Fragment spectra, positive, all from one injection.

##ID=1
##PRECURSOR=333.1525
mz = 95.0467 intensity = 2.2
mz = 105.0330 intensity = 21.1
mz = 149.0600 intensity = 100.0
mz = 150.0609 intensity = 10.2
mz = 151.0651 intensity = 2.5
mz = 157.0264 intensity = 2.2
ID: [M+NH4]+ of C18H18O5; best candidate, uncertain: Diethylene glycol dibenzoate, O=C(OCCOCCOC(=O)c1ccccc1)c1ccccc1. The selected precursor is its M+1 isotope peak. (p = 0.66). RT 1.7 min.

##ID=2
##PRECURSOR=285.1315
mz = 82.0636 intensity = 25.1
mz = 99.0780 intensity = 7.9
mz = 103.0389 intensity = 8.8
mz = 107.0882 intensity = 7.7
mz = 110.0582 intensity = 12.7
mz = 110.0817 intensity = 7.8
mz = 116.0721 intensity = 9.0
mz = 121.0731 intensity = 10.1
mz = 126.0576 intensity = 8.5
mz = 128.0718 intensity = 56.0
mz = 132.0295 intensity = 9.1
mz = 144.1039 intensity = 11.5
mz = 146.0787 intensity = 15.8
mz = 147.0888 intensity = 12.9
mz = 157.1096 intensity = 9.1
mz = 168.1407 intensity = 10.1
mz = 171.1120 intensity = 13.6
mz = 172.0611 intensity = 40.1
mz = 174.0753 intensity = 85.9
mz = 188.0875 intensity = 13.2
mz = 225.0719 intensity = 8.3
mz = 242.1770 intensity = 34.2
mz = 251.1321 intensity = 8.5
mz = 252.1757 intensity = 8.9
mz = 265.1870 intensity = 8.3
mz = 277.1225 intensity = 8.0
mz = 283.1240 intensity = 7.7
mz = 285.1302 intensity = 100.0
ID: Composition C12H22NaO6+; not identified further. Another ion of the same compound would help confirm this. Much of the strong signal is not assigned to this ion. RT 2.9 min.

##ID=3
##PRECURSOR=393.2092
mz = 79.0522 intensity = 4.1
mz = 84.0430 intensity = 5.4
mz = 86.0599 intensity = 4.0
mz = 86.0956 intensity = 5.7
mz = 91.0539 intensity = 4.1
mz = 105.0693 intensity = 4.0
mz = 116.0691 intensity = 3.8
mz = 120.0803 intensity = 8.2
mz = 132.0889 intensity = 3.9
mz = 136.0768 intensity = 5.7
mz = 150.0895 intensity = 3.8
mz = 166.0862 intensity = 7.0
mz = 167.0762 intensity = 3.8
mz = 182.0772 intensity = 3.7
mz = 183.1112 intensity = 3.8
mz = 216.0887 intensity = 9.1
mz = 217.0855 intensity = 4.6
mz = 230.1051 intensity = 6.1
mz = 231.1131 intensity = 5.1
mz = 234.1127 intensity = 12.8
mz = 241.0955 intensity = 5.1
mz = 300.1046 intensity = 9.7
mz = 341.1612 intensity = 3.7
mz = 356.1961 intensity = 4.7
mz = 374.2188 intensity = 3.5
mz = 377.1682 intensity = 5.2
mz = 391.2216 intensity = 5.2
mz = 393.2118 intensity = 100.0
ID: By mass alone: 120.0803 C8H10N+, 105.0693 C8H9+, 91.0539 C7H7+, 86.0599 C4H8NO+. RT 2.7 min.

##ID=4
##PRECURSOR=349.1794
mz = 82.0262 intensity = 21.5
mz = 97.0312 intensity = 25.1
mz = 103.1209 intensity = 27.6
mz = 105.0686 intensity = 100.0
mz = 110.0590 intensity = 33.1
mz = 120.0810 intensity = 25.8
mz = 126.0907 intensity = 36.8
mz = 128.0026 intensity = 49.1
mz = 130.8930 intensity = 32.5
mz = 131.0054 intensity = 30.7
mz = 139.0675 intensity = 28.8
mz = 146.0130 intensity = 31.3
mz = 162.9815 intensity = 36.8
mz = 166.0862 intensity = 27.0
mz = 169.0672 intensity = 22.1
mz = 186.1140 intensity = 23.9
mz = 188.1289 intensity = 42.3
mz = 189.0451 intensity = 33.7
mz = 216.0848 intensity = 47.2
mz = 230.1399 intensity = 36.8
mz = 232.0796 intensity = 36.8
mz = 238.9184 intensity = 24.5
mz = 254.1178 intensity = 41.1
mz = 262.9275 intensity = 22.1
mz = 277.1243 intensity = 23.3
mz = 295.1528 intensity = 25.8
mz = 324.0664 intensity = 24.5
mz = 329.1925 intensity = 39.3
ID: By mass alone: 120.0810 C8H10N+. RT 2.4 min.

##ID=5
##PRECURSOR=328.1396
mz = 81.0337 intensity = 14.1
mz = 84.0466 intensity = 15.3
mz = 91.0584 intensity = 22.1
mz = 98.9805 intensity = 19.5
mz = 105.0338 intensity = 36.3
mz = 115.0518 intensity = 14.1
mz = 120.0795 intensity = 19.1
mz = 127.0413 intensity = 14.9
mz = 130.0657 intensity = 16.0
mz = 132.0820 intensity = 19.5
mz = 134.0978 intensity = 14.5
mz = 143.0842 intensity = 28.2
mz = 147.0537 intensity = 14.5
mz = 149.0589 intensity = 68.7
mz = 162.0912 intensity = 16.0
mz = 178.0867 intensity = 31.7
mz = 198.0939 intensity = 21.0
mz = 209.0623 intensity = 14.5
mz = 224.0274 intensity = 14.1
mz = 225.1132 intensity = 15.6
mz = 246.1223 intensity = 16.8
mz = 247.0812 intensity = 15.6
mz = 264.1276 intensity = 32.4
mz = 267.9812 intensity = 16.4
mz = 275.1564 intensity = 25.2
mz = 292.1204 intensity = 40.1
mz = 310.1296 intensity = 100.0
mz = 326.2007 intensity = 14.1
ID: Ion formula probably C15H22NO7+. RT 2.1 min.

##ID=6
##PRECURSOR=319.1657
mz = 98.0979 intensity = 10.2
mz = 106.0634 intensity = 18.3
mz = 114.0549 intensity = 12.6 label = C5H8NO2+
mz = 121.0979 intensity = 9.4 label = C4H13N2O2+
mz = 123.0784 intensity = 9.9
mz = 124.0739 intensity = 11.7
mz = 130.0612 intensity = 16.8
mz = 132.0298 intensity = 14.5 label = C4H6NO4+
mz = 132.0828 intensity = 19.8
mz = 134.0601 intensity = 43.1 label = C8H8NO+
mz = 135.0694 intensity = 11.2
mz = 139.0500 intensity = 9.0 label = C6H7N2O2+
mz = 148.0745 intensity = 100.0 label = C9H10NO+
mz = 149.0834 intensity = 24.3 label = C9H11NO+•
mz = 159.0919 intensity = 8.5 label = C10H11N2+
mz = 166.0858 intensity = 81.2 label = C9H12NO2+
mz = 167.0861 intensity = 10.8 label = C13H11+
mz = 176.0740 intensity = 25.7
mz = 188.0685 intensity = 14.2
mz = 194.0827 intensity = 32.3
mz = 206.0475 intensity = 15.7
mz = 214.1221 intensity = 9.1 label = C14H16NO+
mz = 267.1938 intensity = 10.1
mz = 273.1617 intensity = 25.0
mz = 283.1522 intensity = 8.9
mz = 291.1699 intensity = 11.7 label = C16H23N2O3+ (loss of CO)
mz = 301.1562 intensity = 29.7
mz = 319.1645 intensity = 19.3 label = precursor
ID: Ion formula probably C17H23N2O4+. (p = 0.55). RT 3.0 min.
Chance of each structure for C17H22N2O4 [M+H]+: CCc1c(Cc2[nH]c(C(=O)O)c(C)c2CC)[nH]c(C(=O)O)c1C (0.14); not listed (0.86)

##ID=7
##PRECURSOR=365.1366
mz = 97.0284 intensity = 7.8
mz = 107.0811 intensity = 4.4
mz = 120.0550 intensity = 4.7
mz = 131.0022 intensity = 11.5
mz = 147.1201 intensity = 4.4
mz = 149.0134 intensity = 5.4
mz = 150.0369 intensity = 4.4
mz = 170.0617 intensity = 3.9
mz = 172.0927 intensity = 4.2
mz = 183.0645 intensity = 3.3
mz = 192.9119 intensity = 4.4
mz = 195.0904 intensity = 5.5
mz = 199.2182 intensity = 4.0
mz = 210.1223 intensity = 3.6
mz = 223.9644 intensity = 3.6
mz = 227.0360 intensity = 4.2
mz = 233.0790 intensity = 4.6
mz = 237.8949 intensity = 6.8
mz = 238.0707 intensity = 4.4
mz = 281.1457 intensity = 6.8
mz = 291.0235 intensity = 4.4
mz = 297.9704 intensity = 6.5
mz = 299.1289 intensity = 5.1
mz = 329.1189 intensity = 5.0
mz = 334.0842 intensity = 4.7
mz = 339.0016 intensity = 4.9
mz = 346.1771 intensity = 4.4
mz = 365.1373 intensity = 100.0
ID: Ion formula probably C20H22NaO5+. This scan alone may not settle the call. RT 2.4 min.

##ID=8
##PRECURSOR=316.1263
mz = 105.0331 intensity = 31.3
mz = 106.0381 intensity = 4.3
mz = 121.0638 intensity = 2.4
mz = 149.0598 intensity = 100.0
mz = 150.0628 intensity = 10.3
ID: [M+H]+ of C18H18O5; best candidate, uncertain: Diethylene glycol dibenzoate, O=C(OCCOCCOC(=O)c1ccccc1)c1ccccc1. The selected precursor is its M+1 isotope peak. (p = 0.58). RT 1.6 min.

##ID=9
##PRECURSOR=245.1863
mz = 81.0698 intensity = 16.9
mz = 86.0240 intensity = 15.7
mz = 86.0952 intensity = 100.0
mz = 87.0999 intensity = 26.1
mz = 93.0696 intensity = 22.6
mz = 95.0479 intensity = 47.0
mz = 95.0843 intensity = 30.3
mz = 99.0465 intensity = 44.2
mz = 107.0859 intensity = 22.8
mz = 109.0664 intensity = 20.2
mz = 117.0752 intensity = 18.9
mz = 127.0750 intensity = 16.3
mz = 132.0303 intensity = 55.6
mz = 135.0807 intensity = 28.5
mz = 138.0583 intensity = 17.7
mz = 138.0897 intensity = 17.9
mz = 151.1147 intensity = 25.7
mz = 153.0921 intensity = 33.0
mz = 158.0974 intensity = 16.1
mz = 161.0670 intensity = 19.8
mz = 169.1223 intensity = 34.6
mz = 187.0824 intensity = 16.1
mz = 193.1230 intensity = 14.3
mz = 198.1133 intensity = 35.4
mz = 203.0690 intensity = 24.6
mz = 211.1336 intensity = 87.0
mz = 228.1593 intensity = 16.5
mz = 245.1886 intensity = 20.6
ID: Composition C12H25N2O3+; not identified further. This scan alone may not settle the call. Much of the strong signal is not assigned to this ion. RT 2.7 min.

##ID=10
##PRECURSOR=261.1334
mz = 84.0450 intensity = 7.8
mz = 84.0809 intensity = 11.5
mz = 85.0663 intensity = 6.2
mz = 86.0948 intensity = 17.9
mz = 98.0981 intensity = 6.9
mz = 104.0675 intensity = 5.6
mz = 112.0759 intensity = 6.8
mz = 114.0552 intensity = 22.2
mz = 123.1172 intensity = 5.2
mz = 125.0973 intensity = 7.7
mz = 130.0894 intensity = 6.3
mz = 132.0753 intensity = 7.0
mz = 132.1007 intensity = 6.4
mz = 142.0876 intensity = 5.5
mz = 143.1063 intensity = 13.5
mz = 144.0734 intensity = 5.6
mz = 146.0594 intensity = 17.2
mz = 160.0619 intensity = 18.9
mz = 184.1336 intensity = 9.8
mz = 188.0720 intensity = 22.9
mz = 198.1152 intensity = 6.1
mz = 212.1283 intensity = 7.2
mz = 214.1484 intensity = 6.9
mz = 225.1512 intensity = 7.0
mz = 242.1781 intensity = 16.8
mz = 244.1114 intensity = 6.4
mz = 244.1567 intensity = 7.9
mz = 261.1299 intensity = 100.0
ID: By mass alone: 143.1063 C8H15O2+, 123.1172 C9H15+, 114.0552 C5H8NO2+, 112.0759 C6H10NO+, 84.0809 C5H10N+. RT 2.6 min.

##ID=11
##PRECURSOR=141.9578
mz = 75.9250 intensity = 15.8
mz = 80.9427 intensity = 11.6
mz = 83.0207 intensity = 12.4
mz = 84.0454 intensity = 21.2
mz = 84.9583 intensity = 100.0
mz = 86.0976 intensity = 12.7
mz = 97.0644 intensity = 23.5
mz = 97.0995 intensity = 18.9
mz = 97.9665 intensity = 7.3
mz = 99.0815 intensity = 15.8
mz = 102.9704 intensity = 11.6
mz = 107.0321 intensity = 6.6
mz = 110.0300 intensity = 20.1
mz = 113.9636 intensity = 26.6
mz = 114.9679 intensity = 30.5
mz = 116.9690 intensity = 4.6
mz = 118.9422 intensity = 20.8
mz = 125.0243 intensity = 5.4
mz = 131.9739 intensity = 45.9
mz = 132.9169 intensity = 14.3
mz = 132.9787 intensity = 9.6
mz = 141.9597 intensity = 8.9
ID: Reads as inorganic or metal-containing ion. (p = 0.65). RT 1.4 min.

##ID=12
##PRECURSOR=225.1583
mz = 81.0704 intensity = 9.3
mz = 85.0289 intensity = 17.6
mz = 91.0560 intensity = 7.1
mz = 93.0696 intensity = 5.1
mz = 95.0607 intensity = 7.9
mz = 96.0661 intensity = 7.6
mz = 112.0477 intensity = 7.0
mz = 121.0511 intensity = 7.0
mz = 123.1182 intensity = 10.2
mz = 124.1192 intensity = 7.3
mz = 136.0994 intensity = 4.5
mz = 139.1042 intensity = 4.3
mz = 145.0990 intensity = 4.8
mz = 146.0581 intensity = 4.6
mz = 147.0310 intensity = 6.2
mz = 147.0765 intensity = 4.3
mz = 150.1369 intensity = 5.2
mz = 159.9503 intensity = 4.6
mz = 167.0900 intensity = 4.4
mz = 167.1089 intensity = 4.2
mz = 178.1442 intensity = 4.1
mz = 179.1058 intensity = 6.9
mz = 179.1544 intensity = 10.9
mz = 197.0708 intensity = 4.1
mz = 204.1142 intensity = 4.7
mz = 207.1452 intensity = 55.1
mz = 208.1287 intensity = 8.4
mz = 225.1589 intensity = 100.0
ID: By mass alone: 95.0607 C5H7N2+, 93.0696 C7H9+, 85.0289 C4H5O2+. RT 2.7 min.

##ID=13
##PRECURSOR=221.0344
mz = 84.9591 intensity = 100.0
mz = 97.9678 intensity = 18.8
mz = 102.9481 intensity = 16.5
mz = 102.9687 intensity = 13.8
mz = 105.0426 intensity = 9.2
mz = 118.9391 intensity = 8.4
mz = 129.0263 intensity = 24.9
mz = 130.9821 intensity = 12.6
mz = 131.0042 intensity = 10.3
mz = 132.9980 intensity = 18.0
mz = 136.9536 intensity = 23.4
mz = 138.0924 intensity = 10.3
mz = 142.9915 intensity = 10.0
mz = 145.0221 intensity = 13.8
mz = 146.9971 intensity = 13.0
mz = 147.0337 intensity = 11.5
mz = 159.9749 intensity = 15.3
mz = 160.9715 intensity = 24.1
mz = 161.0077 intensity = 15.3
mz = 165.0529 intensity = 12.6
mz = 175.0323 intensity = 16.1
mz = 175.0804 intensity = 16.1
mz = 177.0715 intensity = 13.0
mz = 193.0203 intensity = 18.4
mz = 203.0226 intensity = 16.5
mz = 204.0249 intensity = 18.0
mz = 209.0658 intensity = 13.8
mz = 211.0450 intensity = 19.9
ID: Neutral losses: H2O to 203.0226, C2H2O3 to 147.0337. RT 1.6 min.

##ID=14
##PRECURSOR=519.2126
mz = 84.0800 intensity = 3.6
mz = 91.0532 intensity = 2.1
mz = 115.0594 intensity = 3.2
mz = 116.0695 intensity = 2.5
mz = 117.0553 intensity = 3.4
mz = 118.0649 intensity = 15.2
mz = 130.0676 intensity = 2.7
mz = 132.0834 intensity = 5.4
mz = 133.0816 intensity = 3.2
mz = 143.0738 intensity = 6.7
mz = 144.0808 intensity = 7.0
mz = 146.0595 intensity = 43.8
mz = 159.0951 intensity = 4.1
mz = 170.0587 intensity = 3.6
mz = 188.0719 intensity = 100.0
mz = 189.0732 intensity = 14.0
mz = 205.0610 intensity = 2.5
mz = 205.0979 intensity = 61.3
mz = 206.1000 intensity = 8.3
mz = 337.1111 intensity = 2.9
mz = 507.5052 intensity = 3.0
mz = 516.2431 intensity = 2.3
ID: By mass alone: 144.0808 C10H10N+, 118.0649 C8H8N+. RT 2.5 min.

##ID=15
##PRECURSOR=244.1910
mz = 85.0623 intensity = 2.4
mz = 86.0955 intensity = 6.5 label = C5H12N+
mz = 95.0845 intensity = 4.4 label = C7H11+
mz = 97.0644 intensity = 2.5
mz = 107.0491 intensity = 3.0
mz = 109.0636 intensity = 3.1
mz = 114.1282 intensity = 2.2
mz = 119.0868 intensity = 2.2
mz = 121.1002 intensity = 3.5
mz = 132.1019 intensity = 3.5
mz = 142.1233 intensity = 12.5 label = C8H16NO+
mz = 156.1375 intensity = 4.8 label = C9H18NO+ (loss of C4H8O2)
mz = 181.1188 intensity = 4.0
mz = 191.1047 intensity = 4.1
mz = 198.1856 intensity = 100.0 label = C12H24NO+ (loss of CH2O2)
mz = 199.1857 intensity = 12.0
mz = 207.1398 intensity = 2.6
mz = 209.1199 intensity = 5.5
mz = 244.1917 intensity = 25.6 label = precursor
ID: Ion C13H26NO3+, likely [M+H]+ of C13H25NO3; structure open. This scan alone may not settle the call. (p = 0.71). RT 3.0 min.

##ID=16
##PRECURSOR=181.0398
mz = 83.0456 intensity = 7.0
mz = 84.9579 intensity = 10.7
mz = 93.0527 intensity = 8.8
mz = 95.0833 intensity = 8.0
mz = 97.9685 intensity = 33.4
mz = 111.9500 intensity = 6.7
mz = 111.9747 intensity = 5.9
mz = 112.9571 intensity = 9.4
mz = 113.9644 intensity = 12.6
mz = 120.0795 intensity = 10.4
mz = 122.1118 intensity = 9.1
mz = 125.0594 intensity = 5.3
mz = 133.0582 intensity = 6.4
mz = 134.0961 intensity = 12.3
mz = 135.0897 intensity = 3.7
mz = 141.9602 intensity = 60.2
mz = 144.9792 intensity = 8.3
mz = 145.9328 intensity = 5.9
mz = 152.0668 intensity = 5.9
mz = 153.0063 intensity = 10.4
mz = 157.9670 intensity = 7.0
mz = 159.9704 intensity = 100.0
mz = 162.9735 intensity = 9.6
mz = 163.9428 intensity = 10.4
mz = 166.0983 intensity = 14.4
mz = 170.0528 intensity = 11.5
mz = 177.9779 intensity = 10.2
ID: No confident match or formula. RT 1.6 min.

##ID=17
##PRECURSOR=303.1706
mz = 86.0931 intensity = 3.7
mz = 93.0676 intensity = 3.8
mz = 95.0859 intensity = 3.4
mz = 116.0700 intensity = 3.4
mz = 117.0568 intensity = 4.0
mz = 120.0809 intensity = 11.5 label = C8H10N+
mz = 121.0891 intensity = 8.8
mz = 124.0753 intensity = 28.2 label = C7H10NO+
mz = 130.0647 intensity = 3.8
mz = 132.0827 intensity = 6.0
mz = 135.1020 intensity = 3.5
mz = 138.0911 intensity = 3.8
mz = 143.1194 intensity = 4.0
mz = 144.0807 intensity = 5.4 label = C10H10N+
mz = 144.1001 intensity = 13.0
mz = 147.0430 intensity = 4.0
mz = 149.0954 intensity = 4.0 label = C10H13O+
mz = 151.0383 intensity = 4.1 label = C8H7O3+
mz = 159.0917 intensity = 11.2 label = C10H11N2+
mz = 171.0694 intensity = 6.4
mz = 171.1076 intensity = 4.2
mz = 180.1025 intensity = 100.0 label = C10H14NO2+
mz = 181.1041 intensity = 11.5
mz = 188.0846 intensity = 3.5
mz = 206.1226 intensity = 4.5
mz = 285.1266 intensity = 7.7
mz = 285.1857 intensity = 3.7
mz = 301.2233 intensity = 6.5
ID: Ion C17H23N2O3+, likely [M+H]+ of C17H22N2O3; structure open. (p = 0.84). RT 2.7 min.

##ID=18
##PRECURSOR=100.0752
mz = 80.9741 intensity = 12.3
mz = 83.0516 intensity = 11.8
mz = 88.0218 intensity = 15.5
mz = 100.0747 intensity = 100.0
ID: Ion formula probably C5H10NO+. This scan alone may not settle the call. RT 2.4 min.

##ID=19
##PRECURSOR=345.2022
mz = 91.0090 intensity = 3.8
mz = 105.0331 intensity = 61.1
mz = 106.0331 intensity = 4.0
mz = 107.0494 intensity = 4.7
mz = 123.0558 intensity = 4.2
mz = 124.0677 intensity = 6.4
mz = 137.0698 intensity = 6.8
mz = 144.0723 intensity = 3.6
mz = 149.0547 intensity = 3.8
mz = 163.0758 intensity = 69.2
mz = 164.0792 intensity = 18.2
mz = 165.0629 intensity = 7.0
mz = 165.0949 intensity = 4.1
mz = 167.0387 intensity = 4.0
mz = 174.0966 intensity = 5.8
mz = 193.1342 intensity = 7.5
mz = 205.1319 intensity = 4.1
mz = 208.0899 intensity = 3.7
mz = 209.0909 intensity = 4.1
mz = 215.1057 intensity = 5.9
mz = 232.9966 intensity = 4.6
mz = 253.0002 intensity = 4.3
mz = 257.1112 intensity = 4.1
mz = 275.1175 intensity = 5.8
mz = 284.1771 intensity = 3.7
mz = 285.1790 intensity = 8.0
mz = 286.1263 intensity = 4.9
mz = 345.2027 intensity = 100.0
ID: Ranked ion formulas (unconfirmed): C16H29N2O6+ 0.15. By mass alone: 107.0494 C7H7O+. RT 1.0 min.

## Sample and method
Organism or sample type: Homo sapiens
MS platform: maXis
Study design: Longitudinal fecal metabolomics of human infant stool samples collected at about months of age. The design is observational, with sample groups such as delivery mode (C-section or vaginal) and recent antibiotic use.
Clinical group: vaginal birth
Extract: 90% EtOH
Treatment: antibiotic use within <1 month
Material: stool
Dataset: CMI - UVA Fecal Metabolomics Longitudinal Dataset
Keywords: CMI, GNPS, Fecal, Metabolomics
